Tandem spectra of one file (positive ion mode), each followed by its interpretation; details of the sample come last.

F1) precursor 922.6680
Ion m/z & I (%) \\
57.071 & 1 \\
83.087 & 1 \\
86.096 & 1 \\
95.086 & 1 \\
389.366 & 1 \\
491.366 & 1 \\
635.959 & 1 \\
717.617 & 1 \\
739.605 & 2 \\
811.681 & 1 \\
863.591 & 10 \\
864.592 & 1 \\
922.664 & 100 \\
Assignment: Mass differences fit C3H9N to 863.591. By mass alone: 95.086 C7H11+, 86.096 C5H12N+.

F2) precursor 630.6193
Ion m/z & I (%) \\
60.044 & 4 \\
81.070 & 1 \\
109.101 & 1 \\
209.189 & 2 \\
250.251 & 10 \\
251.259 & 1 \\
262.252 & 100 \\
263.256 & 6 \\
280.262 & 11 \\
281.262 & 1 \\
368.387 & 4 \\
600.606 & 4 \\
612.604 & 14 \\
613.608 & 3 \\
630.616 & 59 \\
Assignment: Tentatively the lipid Cer 42:2;O2 (C42H81NO3, [M+H-H2O]+). Confidence 0.65.
Peaks: 60.044: C2H6NO+; 250.251: C17H32N+; 262.252: C18H32N+; 280.262: C18H34NO+; 612.604: C42H78NO+ (H2O lost); 630.616: precursor

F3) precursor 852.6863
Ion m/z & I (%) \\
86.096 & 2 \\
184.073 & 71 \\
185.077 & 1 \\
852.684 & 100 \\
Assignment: Likely formula C50H94NO7P ([M+H]+, ion C50H95NO7P+). Confidence 0.82.
Peaks: 184.073: C5H15NO4P+; 852.684: precursor

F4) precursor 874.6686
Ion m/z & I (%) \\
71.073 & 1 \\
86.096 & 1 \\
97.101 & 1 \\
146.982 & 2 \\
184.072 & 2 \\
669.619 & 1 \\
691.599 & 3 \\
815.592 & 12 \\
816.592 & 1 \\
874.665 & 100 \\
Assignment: Mass differences fit C3H9N to 815.592. By mass alone: 86.096 C5H12N+.

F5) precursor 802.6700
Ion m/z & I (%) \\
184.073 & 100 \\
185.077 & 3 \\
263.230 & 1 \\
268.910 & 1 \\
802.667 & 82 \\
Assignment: Likely formula C46H92NO7P ([M+H]+, ion C46H93NO7P+). Class: Glycerophospholipids. Confidence 0.81.
Peaks: 184.073: C5H15NO4P+; 802.667: precursor

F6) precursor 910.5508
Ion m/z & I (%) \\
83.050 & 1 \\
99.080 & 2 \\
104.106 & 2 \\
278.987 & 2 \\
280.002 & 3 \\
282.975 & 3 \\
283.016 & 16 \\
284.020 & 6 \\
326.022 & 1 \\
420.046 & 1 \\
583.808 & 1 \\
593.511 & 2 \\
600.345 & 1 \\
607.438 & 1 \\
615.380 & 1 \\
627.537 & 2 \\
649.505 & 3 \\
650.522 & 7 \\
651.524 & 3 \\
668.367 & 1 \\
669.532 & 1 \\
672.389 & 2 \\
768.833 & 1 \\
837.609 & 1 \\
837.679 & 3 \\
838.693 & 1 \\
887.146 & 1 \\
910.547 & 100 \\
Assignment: By mass alone: 104.106 C5H14NO+, 99.080 C6H11O+, 83.050 C5H7O+.

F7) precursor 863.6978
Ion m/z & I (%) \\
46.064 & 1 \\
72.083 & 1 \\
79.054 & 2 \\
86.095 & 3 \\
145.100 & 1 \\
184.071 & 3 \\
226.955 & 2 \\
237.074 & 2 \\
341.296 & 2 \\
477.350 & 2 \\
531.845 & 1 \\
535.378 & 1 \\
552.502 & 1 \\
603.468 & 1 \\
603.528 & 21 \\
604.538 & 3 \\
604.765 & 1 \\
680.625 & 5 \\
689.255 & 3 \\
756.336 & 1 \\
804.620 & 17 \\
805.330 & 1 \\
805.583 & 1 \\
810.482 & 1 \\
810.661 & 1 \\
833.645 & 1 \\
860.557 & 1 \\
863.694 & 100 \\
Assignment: Best ion formula, uncertain: C49H97N2NaO6P+.

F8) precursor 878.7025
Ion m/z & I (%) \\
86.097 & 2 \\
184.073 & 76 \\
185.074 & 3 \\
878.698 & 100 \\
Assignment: Likely formula C52H96NO7P ([M+H]+, ion C52H97NO7P+). Confidence 0.87.
Peaks: 184.073: C5H15NO4P+; 878.698: precursor

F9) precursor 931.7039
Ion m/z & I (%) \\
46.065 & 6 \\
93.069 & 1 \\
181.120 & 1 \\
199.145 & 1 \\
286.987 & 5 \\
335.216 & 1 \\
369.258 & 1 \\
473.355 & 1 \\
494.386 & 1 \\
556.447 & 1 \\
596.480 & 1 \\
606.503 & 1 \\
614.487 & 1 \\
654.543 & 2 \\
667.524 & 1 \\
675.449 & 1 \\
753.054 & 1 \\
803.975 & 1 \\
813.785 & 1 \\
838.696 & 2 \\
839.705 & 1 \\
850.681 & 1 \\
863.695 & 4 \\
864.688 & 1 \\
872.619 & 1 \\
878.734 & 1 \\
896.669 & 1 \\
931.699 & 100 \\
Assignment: By mass alone: 93.069 C7H9+, 46.065 C2H8N+.

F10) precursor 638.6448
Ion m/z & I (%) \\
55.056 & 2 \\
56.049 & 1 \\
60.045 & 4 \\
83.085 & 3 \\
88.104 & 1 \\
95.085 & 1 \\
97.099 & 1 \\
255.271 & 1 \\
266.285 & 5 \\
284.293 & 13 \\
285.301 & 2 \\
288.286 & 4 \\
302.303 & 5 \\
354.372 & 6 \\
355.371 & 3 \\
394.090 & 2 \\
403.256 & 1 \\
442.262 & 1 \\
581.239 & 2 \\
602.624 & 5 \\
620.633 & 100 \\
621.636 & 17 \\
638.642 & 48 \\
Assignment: Likely the lipid Cer 41:0;O2 (C41H83NO3, [M+H]+). Confidence 0.79.
Peaks: 266.285: C18H36N+; 284.293: C18H38NO+; 354.372: C23H48NO+; 602.624: C41H80NO+ (2 H2O lost); 620.633: C41H82NO2+ (H2O lost); 638.642: precursor

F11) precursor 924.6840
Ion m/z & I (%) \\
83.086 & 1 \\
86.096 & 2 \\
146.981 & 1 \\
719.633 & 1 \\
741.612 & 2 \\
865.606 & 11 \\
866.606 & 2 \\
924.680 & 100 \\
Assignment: By mass alone: 86.096 C5H12N+, 83.086 C6H11+. Often a marker: 86.096 (leucine or isoleucine immonium); isomers are possible.

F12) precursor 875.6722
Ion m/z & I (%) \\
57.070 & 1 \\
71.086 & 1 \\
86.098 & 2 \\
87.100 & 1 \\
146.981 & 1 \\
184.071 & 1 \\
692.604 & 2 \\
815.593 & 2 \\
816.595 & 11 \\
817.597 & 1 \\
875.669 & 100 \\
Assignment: Mass differences fit C3H9N to 816.595. By mass alone: 57.070 C4H9+.

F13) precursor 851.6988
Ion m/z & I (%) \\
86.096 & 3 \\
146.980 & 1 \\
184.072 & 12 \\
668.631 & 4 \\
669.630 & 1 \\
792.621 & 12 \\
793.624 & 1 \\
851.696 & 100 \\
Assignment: Mass differences fit C3H9N to 792.621. By mass alone: 86.096 C5H12N+.

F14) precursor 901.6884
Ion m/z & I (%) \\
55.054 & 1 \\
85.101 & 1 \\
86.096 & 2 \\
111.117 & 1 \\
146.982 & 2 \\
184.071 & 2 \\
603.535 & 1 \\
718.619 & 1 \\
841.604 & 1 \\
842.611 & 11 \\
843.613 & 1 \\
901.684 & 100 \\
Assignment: Mass differences fit C3H9N to 842.611. By mass alone: 111.117 C8H15+, 86.096 C5H12N+, 85.101 C6H13+.

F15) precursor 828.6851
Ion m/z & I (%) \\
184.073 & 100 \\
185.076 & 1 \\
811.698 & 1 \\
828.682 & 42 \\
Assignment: Likely formula C48H94NO7P ([M+H]+, ion C48H95NO7P+). Class: Glycerophospholipids. Confidence 0.81.
Peaks: 184.073: C5H15NO4P+; 828.682: precursor

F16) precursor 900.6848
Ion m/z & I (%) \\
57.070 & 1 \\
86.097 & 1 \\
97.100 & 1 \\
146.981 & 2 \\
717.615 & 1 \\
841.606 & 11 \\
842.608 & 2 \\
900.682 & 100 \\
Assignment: By mass alone: 86.097 C5H12N+, 57.070 C4H9+.

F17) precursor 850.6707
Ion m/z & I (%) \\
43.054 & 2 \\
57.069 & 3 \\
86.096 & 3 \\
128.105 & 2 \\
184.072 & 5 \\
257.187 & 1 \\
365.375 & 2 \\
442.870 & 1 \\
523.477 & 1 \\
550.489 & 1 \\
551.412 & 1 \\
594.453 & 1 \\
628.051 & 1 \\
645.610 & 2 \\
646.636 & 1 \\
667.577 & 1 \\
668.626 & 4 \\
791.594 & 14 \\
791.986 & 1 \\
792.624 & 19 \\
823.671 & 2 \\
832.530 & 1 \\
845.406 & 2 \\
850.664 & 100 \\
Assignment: Mass differences fit C3H9N to 791.594. By mass alone: 86.096 C5H12N+, 57.069 C4H9+, 43.054 C3H7+.

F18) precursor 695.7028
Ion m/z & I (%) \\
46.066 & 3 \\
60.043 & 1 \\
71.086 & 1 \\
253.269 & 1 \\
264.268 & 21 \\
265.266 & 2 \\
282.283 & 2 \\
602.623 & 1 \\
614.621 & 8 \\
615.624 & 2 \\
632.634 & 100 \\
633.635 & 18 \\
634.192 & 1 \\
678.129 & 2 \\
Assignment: Likely formula C44H87NO3 ([M+NH4]+, ion C44H91N2O3+). Confidence 0.78.
Peaks: 264.268: C18H34N+; 614.621: C42H80NO+ (C2H11NO2 lost); 632.634: C42H82NO2+ (C2H9NO lost)

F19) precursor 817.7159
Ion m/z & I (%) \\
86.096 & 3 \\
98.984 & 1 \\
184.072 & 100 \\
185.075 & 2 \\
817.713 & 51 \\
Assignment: Likely formula C47H97N2O6P ([M+H]+, ion C47H98N2O6P+). Confidence 0.89.
Peaks: 184.072: C5H15NO4P+; 817.713: precursor

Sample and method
Organism or sample type: Homo sapiens
Mass spectrometer: 6545 Q-TOF LC/MS
Project: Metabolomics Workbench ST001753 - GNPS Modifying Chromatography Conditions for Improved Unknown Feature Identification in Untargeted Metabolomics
